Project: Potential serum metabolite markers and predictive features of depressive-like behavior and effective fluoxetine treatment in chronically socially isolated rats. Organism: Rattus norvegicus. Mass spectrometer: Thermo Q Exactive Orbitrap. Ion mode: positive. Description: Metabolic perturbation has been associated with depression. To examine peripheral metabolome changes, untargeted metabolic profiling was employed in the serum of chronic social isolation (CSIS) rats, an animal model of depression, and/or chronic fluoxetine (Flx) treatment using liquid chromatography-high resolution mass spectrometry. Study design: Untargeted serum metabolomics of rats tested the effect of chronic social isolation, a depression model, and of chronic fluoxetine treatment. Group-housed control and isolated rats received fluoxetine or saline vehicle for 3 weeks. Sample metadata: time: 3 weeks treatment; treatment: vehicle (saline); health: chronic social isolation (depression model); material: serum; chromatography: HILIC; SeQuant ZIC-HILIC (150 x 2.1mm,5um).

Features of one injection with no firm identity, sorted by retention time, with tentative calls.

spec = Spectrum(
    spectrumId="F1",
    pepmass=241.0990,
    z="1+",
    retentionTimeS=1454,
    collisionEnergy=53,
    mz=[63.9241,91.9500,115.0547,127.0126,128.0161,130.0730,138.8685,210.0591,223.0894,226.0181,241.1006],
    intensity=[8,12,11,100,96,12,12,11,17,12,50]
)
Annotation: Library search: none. No formula scored well. Mass differences fit H2O to 223.0894, CH5N to 210.0591.

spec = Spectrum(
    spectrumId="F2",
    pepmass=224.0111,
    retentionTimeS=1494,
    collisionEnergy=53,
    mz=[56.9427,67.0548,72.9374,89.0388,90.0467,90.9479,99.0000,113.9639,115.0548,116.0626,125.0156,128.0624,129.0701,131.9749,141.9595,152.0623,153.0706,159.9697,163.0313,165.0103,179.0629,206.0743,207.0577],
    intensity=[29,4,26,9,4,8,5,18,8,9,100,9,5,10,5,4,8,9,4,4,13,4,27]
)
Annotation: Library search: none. No formula scored well. The spectrum may be mixed.

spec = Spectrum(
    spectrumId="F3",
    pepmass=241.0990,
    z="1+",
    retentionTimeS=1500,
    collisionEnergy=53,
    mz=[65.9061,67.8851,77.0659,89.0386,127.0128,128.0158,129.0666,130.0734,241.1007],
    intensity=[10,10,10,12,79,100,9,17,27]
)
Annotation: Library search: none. No formula scored well.

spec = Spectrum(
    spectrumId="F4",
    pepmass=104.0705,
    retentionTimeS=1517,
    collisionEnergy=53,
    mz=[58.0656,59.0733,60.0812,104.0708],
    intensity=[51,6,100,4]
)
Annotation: Ion C4H10NO2+, likely [M+H]+ of C4H9NO2; structure open. The spectrum may be mixed.
Peak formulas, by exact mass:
- 58.0656 = C3H8N+
- 60.0812 = C3H10N+
- 104.0708 = C4H10NO2+ precursor

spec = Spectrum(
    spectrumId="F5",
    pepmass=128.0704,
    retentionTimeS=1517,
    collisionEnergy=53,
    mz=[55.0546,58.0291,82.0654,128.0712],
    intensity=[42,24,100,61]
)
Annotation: Ion C6H10NO2+, likely [M+H]+ of C6H9NO2; structure open.
Structure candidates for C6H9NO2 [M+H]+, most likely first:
- 2,3,4,5-tetrahydropyridine-2-carboxylic acid, O=C(O)C1CCCC=N1, p=0.20
- 4-Methylene-proline, C=C1CNC(C(=O)O)C1, p=0.11
- 4-methyl-2-pyrroline-5-carboxylic acid, CC1C=CNC1C(=O)O, p=0.06
- something else, p=0.63
Peak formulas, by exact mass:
- 55.0546 = C4H7+
- 58.0291 = C2H4NO+
- 82.0654 = C5H8N+
- 128.0712 = C6H10NO2+ precursor

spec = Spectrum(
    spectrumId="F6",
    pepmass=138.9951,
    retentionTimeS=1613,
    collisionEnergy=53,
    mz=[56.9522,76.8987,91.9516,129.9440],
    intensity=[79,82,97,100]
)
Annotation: Reads as inorganic or metal-containing ion.

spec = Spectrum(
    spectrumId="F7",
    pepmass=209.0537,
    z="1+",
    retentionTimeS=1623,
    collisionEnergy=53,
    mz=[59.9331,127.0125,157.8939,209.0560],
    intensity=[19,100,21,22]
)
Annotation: The ion is C12H12ClO+. What was isolated is the M+2 isotope of that ion.

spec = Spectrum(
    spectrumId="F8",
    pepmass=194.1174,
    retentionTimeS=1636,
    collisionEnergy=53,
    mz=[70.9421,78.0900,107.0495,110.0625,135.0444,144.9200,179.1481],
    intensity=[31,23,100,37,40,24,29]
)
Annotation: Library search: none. No formula scored well. Mass differences fit C3H9N to 135.0444.

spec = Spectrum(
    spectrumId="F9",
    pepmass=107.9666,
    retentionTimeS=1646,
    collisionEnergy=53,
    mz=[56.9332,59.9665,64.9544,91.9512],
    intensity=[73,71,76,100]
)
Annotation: Reads as inorganic or metal-containing ion. The spectrum may be mixed.

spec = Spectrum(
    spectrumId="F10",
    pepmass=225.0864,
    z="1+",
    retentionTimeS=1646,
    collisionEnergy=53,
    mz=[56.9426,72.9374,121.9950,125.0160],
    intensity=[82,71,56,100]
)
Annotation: Tentative composition C10H13N2O4+. Some main peaks are unassigned, so the spectrum may be mixed.

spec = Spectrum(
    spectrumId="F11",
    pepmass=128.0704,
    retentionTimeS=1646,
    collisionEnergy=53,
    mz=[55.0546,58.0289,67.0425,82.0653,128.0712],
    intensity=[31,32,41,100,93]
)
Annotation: Ion C6H10NO2+, likely [M+H]+ of C6H9NO2; structure open. Class: Carboxylic acids and derivatives.
Structure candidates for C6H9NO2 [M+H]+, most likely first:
- 4-methyl-2-pyrroline-5-carboxylic acid, CC1C=CNC1C(=O)O, p=0.07
- 2,3,4,5-tetrahydropyridine-2-carboxylic acid, O=C(O)C1CCCC=N1, p=0.05
- 4-Methylene-proline, C=C1CNC(C(=O)O)C1, p=0.04
- something else, p=0.84
Peak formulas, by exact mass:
- 55.0546 = C4H7+
- 58.0289 = C2H4NO+
- 82.0653 = C5H8N+
- 128.0712 = C6H10NO2+ precursor

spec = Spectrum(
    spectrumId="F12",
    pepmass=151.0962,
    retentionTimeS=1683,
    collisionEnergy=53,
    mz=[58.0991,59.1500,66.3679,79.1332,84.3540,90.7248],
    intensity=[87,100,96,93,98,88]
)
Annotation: Tentative composition C6H15O4+. This scan alone may not settle the call. Some main peaks are unassigned, so the spectrum may be mixed.

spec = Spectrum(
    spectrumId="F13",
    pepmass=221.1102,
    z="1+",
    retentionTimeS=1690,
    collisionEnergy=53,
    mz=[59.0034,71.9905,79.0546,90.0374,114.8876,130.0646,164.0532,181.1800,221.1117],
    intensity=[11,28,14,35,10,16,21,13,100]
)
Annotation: [M+H]+ of C12H16N2S; probably Xylazine, Cc1cccc(C)c1NC1=NCCCS1 or a near isomer. Class: Benzene and substituted derivatives.
Structure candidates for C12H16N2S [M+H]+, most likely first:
- Xylazine, Cc1cccc(C)c1NC1=NCCCS1, p=0.44
- something else, p=0.56
Peak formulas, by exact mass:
- 71.9905 = C2H2NS+
- 79.0546 = C6H7+
- 90.0374 = C3H8NS+
- 130.0646 = C9H8N+
- 164.0532 = C9H10NS+
- 221.1117 = C12H17N2S+ precursor

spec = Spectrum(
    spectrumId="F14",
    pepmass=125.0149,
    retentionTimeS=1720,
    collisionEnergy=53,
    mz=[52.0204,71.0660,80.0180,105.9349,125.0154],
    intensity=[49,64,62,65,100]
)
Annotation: The ion is C7H6Cl+. Possibly formed in the source.

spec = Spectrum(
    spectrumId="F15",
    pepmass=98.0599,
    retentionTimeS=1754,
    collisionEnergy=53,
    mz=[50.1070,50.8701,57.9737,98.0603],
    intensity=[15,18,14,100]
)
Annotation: Tentative composition C5H8NO+. This scan alone may not settle the call.

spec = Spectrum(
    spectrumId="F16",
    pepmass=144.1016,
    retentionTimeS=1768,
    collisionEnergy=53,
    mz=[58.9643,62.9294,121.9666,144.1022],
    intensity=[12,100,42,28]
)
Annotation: The ion is C7H14NO2+. Some main peaks are unassigned, so the spectrum may be mixed.

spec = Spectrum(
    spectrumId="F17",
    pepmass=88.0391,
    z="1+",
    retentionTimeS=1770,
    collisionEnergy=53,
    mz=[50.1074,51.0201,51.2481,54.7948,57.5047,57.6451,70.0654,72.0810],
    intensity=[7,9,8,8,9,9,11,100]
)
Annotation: The ion is C3H6NO2+. Some main peaks are unassigned, so the spectrum may be mixed.

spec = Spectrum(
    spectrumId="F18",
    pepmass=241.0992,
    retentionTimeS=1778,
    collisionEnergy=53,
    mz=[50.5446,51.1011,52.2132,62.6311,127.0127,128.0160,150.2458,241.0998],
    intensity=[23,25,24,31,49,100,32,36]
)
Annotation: Tentative composition C11H15N2O4+. What was isolated is the M+2 isotope of that ion.

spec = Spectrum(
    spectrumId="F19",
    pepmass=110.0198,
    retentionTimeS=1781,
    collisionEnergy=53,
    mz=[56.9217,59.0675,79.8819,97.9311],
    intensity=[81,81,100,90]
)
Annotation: Reads as inorganic or metal-containing ion.
